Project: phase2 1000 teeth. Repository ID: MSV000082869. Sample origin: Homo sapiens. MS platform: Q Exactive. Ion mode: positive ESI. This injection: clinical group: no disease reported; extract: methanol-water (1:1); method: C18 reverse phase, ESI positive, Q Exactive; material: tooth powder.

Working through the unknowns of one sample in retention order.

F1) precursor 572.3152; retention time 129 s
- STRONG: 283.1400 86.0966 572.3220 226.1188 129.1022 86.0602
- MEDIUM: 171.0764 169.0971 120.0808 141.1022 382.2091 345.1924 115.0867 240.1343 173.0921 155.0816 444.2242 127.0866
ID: By mass alone: 173.0921 C7H13N2O3+, 171.0764 C7H11N2O3+, 155.0816 C7H11N2O2+, 129.1022 C6H13N2O+, 127.0866 C6H11N2O+, 120.0808 C8H10N+, 115.0867 C5H11N2O+, 86.0966 C5H12N+, 86.0602 C4H8NO+.

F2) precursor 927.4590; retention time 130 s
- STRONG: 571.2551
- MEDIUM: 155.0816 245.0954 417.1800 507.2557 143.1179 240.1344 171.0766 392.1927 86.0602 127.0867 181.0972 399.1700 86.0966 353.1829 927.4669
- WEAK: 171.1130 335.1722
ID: By mass alone: 171.1130 C8H15N2O2+, 171.0766 C7H11N2O3+, 155.0816 C7H11N2O2+, 143.1179 C7H15N2O+, 127.0867 C6H11N2O+, 86.0966 C5H12N+, 86.0602 C4H8NO+.

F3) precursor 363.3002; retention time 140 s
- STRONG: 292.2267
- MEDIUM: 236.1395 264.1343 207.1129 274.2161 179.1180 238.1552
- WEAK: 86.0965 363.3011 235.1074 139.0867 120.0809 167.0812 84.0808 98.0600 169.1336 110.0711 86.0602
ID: Best ion formula, uncertain: C22H39N2O2+.
Peak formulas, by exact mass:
- 363.3011 precursor
- 292.2267 C18H30NO2+ (C4H9N lost)
- 274.2161 C18H28NO+ (C4H11NO lost)
- 207.1129 C11H15N2O2+
- 179.1180 C10H15N2O+
- 167.0812 C8H11N2O2+
- 139.0867 C7H11N2O+
- 120.0809 C8H10N+
- 86.0965 C5H12N+

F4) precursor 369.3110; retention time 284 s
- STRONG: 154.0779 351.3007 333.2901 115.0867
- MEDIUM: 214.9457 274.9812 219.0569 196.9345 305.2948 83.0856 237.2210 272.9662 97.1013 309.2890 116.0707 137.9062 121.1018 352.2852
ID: Probably FA 16:1 amide of ornithine, C21H40N2O3, as [M+H]+.
Peak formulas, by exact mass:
- 352.2852 C21H38NO3+ (NH3 lost)
- 351.3007 C21H39N2O2+ (H2O lost)
- 333.2901 C21H37N2O+ (2 H2O lost)
- 309.2890 C19H37N2O+ (C2H4O2 lost)
- 305.2948 C20H37N2+ (CH2O2 + H2O lost)
- 237.2210 C16H29O+
- 154.0779 C12H10+•
- 121.1018 C9H13+
- 116.0707 C5H10NO2+
- 115.0867 C5H11N2O+
- 97.1013 C7H13+
- 83.0856 C6H11+

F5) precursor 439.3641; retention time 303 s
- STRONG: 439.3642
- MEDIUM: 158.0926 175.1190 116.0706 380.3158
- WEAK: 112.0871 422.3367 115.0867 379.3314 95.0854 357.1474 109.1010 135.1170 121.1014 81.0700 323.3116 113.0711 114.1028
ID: Tentatively the lipid FA 18:1 amide of arginine (C24H46N4O3, [M+H]+).
Peak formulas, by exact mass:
- 439.3642 precursor
- 422.3367 C24H44N3O3+ (NH3 lost)
- 380.3158 C23H42NO3+ (CH5N3 lost)
- 379.3314 C23H43N2O2+ (CH4N2O lost)
- 175.1190 C6H15N4O2+
- 158.0926 C6H12N3O2+
- 135.1170 C10H15+
- 121.1014 C9H13+
- 116.0706 C5H10NO2+
- 115.0867 C5H11N2O+
- 114.1028 C5H12N3+
- 113.0711 C5H9N2O+
- 112.0871 C5H10N3+
- 109.1010 C8H13+
- 95.0854 C7H11+
- 81.0700 C6H9+

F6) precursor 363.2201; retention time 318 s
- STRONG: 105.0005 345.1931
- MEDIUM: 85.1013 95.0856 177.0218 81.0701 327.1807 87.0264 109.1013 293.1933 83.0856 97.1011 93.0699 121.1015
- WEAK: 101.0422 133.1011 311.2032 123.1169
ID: Likely formula C18H34O5S ([M+H]+, ion C18H35O5S+). Class: Carboxylic acids and derivatives. A better scan would help confirm this.
Peak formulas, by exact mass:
- 177.0218 C6H9O4S+
- 133.1011 C10H13+
- 123.1169 C9H15+
- 121.1015 C9H13+
- 109.1013 C8H13+
- 105.0005 C3H5O2S+
- 101.0422 C5H9S+
- 97.1011 C7H13+
- 95.0856 C7H11+
- 93.0699 C7H9+
- 87.0264 C4H7S+
- 85.1013 C6H13+
- 83.0856 C6H11+
- 81.0701 C6H9+

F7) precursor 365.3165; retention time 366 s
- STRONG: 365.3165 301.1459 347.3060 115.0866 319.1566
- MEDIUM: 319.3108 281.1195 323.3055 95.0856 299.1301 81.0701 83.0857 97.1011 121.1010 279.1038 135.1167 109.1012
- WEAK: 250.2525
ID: Best ion formula, uncertain: C25H42Na+. This ion alone may not settle the call.

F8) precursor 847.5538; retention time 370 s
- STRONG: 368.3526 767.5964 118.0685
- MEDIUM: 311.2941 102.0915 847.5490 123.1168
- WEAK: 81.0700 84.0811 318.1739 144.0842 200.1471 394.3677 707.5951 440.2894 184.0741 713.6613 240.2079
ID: Precursor loses SO3 to 767.5964. By mass alone: 123.1168 C9H15+, 102.0915 C5H12NO+, 84.0811 C5H10N+, 81.0700 C6H9+.

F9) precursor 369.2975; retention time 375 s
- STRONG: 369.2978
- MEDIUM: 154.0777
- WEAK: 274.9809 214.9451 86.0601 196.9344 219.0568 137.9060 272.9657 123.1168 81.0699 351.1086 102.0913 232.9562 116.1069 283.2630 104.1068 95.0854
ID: By mass alone: 123.1168 C9H15+, 104.1068 C5H14NO+, 102.0913 C5H12NO+, 95.0854 C7H11+, 86.0601 C4H8NO+, 81.0699 C6H9+.

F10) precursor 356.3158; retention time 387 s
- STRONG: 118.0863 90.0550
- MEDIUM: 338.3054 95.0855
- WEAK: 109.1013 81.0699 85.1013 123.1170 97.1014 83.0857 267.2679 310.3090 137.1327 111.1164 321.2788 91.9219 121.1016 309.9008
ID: [M+H]+ of C21H41NO3; a weak lead is 3-(octadecanoylamino)propanoic acid, CCCCCCCCCCCCCCCCCC(=O)NCCC(=O)O or something close to it.
Candidates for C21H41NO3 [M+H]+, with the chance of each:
- 3-(octadecanoylamino)propanoic acid, CCCCCCCCCCCCCCCCCC(=O)NCCC(=O)O (0.35)
- N-Stearoyl alanine, CCCCCCCCCCCCCCCCCC(=O)NC(C)C(=O)O (0.07)
- not listed (0.58)
Peak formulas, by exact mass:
- 338.3054 C21H40NO2+ (H2O lost)
- 118.0863 C5H12NO2+
- 109.1013 C8H13+
- 95.0855 C7H11+
- 90.0550 C3H8NO2+
- 85.1013 C6H13+
- 81.0699 C6H9+

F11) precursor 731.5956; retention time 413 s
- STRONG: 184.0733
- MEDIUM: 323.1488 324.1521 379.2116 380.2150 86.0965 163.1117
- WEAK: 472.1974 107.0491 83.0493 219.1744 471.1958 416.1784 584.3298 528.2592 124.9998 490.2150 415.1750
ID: By mass alone: 163.1117 C11H15O+, 107.0491 C7H7O+, 86.0965 C5H12N+, 83.0493 C5H7O+.

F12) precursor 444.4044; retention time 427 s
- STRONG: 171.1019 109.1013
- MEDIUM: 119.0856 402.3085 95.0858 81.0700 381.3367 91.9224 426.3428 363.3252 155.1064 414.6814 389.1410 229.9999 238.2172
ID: Best ion formula, uncertain: C26H54NO4+.
Peak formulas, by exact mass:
- 381.3367 C24H45O3+ (C2H9NO lost)
- 363.3252 C24H43O2+ (C2H11NO2 lost)
- 238.2172 C15H28NO+
- 171.1019 C9H15O3+
- 155.1064 C9H15O2+
- 119.0856 C9H11+
- 109.1013 C8H13+
- 95.0858 C7H11+
- 81.0700 C6H9+

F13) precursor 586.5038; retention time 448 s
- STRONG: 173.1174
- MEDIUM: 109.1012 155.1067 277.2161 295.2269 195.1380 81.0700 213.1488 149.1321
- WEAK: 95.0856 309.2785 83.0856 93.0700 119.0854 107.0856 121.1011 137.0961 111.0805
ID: Best ion formula, uncertain: C34H68NO6+.
Peak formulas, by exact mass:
- 309.2785 C20H37O2+
- 295.2269 C18H31O3+
- 277.2161 C18H29O2+
- 213.1488 C12H21O3+
- 195.1380 C12H19O2+
- 173.1174 C9H17O3+
- 155.1067 C9H15O2+
- 149.1321 C11H17+
- 137.0961 C9H13O+
- 121.1011 C9H13+
- 119.0854 C9H11+
- 111.0805 C7H11O+
- 109.1012 C8H13+
- 107.0856 C8H11+
- 95.0856 C7H11+
- 93.0700 C7H9+
- 83.0856 C6H11+
- 81.0700 C6H9+

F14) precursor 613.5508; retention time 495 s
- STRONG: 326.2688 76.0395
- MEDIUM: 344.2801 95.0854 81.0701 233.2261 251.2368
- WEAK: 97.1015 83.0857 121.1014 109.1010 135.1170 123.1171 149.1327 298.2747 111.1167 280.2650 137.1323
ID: Tentative formulas, best first: C36H73N2O5+ (score 0.58, explains 98%). Under C36H73N2O5+: fragment formulas: 344.2801 C19H38NO4+, 326.2688 C19H36NO3+, 298.2747 C18H36NO2+, 251.2368 C17H31O+, 233.2261 C17H29+, 149.1327 C11H17+, 135.1170 C10H15+, 123.1171 C9H15+, 121.1014 C9H13+, 109.1010 C8H13+, 97.1015 C7H13+, 95.0854 C7H11+, 83.0857 C6H11+, 81.0701 C6H9+, 76.0395 C2H6NO2+.

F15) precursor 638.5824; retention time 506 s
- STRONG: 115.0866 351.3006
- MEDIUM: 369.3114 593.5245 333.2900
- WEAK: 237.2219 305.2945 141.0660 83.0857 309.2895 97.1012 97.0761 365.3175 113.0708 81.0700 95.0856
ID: Tentative formulas, best first: C38H76N3O4+ (score 0.17, explains 100%). Precursor loses C2H7N to 593.5245. By mass alone: 115.0866 C5H11N2O+.

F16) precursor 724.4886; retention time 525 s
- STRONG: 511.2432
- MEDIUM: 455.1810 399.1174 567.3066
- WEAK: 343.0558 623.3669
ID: Tentative formulas, best first: C38H72NNaO8P+ (score 0.18, explains 100%).
